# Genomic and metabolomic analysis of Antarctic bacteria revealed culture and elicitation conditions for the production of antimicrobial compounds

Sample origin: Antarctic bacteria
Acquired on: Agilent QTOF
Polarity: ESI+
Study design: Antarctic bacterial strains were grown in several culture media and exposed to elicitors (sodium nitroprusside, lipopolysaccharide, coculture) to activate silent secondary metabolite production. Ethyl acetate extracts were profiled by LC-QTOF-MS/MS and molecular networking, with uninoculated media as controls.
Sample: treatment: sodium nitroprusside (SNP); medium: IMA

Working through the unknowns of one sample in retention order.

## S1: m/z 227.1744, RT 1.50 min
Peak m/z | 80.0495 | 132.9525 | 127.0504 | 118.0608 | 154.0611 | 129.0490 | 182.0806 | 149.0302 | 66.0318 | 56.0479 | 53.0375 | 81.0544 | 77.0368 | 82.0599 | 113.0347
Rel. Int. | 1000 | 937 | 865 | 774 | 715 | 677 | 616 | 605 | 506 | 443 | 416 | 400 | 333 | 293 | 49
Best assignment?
Best ion formula, uncertain: C12H23N2O2+. A better scan would help confirm this. Some main peaks are unassigned, so the spectrum may be mixed.

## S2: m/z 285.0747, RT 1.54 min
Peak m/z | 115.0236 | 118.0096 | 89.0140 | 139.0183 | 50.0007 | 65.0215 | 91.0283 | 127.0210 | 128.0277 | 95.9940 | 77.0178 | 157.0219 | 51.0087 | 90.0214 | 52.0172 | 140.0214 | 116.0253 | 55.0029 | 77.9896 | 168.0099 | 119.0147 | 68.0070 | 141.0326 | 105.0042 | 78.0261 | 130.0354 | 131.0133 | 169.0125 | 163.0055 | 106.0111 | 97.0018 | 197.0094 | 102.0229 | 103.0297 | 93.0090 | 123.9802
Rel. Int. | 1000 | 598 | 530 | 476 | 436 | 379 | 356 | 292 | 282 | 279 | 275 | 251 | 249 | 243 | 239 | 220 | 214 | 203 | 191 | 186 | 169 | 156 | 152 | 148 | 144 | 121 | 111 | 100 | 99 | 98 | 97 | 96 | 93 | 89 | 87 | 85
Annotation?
Ion formula C16H13O5+; adduct and structure open. A better scan would help confirm this. Some main peaks are unassigned, so the spectrum may be mixed.

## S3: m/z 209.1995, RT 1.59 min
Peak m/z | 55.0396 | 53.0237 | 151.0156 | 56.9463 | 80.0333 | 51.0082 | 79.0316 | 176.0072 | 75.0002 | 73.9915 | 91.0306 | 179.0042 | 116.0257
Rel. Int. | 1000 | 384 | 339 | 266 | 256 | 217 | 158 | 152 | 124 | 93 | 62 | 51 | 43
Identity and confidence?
Ion formula C13H25N2+; adduct and structure open. A better scan would help confirm this. Some main peaks are unassigned, so the spectrum may be mixed.

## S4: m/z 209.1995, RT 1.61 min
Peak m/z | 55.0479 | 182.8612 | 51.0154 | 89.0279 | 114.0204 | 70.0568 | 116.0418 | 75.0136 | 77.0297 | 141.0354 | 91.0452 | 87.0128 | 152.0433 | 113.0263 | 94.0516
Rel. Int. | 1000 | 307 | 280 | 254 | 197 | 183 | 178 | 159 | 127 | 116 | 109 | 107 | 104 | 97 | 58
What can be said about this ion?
Ion formula C13H25N2+; adduct and structure open. A better scan would help confirm this. Some main peaks are unassigned, so the spectrum may be mixed.

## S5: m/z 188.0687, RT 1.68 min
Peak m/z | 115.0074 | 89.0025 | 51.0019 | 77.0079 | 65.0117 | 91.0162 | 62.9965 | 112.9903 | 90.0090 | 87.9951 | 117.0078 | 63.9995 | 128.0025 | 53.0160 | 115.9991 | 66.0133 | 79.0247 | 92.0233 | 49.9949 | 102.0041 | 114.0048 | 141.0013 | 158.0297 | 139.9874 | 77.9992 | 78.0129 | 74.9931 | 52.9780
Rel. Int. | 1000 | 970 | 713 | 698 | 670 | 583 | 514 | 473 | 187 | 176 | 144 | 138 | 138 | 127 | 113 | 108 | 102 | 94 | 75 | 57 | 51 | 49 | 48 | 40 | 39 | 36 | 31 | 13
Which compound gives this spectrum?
Ion formula C11H10NO2+; adduct and structure open. A better scan would help confirm this. Some main peaks are unassigned, so the spectrum may be mixed.

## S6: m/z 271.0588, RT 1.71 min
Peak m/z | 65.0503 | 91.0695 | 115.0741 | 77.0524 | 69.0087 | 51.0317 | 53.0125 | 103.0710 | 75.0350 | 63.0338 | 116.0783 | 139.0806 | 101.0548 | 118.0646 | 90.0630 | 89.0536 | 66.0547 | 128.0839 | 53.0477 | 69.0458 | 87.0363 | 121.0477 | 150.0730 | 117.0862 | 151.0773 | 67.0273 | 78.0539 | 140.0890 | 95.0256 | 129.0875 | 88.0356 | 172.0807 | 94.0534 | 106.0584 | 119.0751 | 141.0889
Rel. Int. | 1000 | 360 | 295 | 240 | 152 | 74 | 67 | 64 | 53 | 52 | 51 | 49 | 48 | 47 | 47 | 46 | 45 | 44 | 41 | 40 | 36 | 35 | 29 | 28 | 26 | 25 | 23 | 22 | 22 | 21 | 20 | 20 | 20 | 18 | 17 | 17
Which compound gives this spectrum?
Ion formula C15H11O5+; adduct and structure open. A better scan would help confirm this. Some main peaks are unassigned, so the spectrum may be mixed.

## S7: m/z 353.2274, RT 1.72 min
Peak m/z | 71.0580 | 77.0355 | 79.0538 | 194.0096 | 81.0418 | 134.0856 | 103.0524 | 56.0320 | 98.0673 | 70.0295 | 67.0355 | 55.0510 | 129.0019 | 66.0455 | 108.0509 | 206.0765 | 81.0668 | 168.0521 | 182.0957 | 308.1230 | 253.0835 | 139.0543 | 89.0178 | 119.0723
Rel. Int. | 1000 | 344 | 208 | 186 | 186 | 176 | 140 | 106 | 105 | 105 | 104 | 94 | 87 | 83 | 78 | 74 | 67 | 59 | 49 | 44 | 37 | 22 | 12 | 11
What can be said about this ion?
Best ion formula, uncertain: C20H33O5+. A better scan would help confirm this. Some main peaks are unassigned, so the spectrum may be mixed.

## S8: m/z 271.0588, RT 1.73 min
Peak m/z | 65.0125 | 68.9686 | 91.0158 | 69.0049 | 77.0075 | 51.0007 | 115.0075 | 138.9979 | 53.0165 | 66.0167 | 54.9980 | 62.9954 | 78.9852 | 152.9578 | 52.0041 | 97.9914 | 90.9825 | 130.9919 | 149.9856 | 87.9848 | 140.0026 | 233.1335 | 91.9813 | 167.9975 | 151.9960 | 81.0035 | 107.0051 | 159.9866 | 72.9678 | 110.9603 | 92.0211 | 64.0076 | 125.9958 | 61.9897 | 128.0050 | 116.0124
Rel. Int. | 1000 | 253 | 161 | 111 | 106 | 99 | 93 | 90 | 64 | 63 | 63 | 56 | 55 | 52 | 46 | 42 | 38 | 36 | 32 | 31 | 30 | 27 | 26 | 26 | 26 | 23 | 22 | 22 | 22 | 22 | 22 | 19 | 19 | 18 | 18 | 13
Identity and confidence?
Ion formula C15H11O5+; adduct and structure open. A better scan would help confirm this. Some main peaks are unassigned, so the spectrum may be mixed.

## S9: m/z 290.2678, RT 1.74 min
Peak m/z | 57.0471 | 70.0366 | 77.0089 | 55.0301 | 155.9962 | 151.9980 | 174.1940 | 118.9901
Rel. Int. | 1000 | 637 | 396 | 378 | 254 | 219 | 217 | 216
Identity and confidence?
Ion formula C16H36NO3+; adduct and structure open. A better scan would help confirm this. Some main peaks are unassigned, so the spectrum may be mixed.

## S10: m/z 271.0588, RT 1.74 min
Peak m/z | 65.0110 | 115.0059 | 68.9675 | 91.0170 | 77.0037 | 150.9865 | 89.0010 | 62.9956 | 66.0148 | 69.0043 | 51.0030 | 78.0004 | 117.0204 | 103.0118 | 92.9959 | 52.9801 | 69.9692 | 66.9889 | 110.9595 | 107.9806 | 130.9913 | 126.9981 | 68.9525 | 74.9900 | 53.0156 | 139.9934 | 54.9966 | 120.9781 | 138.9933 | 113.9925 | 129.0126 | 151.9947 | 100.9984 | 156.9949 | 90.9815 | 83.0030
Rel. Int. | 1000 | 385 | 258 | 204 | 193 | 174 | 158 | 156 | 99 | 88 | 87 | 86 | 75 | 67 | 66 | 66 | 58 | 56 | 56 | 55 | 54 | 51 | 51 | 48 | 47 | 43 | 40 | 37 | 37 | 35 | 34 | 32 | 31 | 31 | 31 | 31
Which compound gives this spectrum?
Ion formula C15H11O5+; adduct and structure open. A better scan would help confirm this. Some main peaks are unassigned, so the spectrum may be mixed.

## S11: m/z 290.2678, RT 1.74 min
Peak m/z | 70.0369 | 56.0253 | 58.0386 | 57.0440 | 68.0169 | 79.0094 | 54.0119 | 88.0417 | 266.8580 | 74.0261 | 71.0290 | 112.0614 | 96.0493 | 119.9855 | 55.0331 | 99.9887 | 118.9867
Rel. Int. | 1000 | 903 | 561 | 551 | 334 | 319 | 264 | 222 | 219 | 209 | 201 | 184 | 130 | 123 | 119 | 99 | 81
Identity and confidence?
Ion formula C16H36NO3+; adduct and structure open. A better scan would help confirm this. Some main peaks are unassigned, so the spectrum may be mixed.

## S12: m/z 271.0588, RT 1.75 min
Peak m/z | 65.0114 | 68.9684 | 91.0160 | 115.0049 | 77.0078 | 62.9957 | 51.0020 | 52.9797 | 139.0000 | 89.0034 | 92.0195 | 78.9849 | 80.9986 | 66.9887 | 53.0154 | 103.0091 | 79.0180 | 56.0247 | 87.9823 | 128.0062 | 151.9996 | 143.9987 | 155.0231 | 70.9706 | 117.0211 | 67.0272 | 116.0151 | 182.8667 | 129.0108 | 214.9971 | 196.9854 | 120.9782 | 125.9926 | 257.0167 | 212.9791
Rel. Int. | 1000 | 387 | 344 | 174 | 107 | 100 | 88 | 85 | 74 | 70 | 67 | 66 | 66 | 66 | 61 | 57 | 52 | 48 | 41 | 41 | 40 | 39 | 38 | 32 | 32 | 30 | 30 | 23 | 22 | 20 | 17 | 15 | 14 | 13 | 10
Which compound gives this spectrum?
Ion formula C15H11O5+; adduct and structure open. A better scan would help confirm this. Some main peaks are unassigned, so the spectrum may be mixed.

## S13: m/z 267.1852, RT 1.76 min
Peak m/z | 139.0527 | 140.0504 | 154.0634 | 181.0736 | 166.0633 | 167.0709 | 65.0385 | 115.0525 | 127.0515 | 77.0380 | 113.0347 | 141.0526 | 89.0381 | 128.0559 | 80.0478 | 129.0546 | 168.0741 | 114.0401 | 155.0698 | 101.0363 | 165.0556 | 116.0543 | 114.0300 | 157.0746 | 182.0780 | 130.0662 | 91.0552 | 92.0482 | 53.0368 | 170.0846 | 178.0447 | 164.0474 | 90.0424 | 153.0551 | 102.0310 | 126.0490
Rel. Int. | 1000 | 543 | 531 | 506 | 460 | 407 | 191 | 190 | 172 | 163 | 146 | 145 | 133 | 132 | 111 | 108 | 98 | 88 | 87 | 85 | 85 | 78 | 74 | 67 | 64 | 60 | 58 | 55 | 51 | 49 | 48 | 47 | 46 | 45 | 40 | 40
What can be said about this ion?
Probably not a sample metabolite as such: calcium adduct ion, CaC14H29NO+.

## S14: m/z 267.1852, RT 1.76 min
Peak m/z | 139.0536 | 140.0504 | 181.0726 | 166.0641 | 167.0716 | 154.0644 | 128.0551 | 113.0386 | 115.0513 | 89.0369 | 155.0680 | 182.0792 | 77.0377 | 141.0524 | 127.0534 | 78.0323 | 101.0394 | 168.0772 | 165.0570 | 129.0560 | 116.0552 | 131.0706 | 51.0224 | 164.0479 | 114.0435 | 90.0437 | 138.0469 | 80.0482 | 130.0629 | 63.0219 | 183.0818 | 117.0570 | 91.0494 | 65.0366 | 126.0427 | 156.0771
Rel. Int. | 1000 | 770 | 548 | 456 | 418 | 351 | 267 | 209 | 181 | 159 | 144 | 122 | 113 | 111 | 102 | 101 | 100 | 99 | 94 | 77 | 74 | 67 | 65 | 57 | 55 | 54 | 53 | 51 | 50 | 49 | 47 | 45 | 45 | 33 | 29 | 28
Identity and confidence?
Probably not a sample metabolite as such: calcium adduct ion, CaC14H29NO+.

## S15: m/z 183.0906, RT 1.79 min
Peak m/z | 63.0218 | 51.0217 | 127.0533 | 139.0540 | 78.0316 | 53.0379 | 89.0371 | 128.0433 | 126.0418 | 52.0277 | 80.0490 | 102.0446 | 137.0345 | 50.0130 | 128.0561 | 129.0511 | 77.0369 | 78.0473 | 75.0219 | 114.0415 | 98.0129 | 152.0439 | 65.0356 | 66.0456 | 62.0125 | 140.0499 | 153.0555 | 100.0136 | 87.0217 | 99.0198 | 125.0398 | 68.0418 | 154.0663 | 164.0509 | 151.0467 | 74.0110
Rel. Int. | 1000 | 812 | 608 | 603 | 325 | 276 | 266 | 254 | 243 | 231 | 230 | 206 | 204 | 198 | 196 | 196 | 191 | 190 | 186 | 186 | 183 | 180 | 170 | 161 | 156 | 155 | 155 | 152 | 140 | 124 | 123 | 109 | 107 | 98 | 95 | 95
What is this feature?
Ion C12H11N2+, likely [M+H]+ of C12H10N2; structure open. A better scan would help confirm this.
Ranked candidates for C12H10N2 [M+H]+: 5,10-dihydrophenazine, c1ccc2c(c1)Nc1ccccc1N2, p=20% | not listed, p=80%
Peaks: 154.0663: C11H8N+ (CH3N lost) | 140.0499: C10H6N+ (C2H5N lost) | 139.0540: C11H7+ (CH4N2 lost) | 127.0533: C10H7+ (C2H4N2 lost) | 89.0371: C7H5+ (C5H6N2 lost) | 80.0490: C5H6N+ | 77.0369: C6H5+ | 63.0218: C5H3+ | 53.0379: C4H5+ | 51.0217: C4H3+
